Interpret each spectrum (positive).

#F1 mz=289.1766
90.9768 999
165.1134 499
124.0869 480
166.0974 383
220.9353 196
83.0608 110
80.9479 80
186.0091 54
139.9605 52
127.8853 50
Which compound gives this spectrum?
Small ions: 166.0974 C8H12N3O+, 124.0869 C6H10N3+, 83.0608 C4H7N2+. It comes off at 711 s.

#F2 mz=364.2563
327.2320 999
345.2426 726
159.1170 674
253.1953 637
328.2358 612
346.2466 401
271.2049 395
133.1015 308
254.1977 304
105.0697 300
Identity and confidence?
Likely formula C22H34O4 ([M+H]+, ion C22H35O4+). Likely class: Steroids and steroid derivatives. What was isolated is the M+1 isotope of that ion. It comes off at 250 s.

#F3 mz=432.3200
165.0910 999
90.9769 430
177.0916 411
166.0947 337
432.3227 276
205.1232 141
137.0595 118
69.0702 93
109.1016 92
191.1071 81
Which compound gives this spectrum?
Small ions: 109.1016 C8H13+, 69.0702 C5H9+. It comes off at 479 s.

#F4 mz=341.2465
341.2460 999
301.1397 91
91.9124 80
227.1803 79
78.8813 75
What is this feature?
Ion formula probably C23H33O2+. Another ion of the same compound would help confirm this. It comes off at 410 s.

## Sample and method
Sample origin: Rattus norvegicus
MS platform: Q Exactive
Preparation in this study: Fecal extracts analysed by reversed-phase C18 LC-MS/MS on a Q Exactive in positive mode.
This injection: setting: normal light-dark cycle; treatment: control diet; material: feces
Dataset: ONR Primary - Rat - fecal
Tags: ONR, Stool, metabolomics, sleep, GNPS
Repository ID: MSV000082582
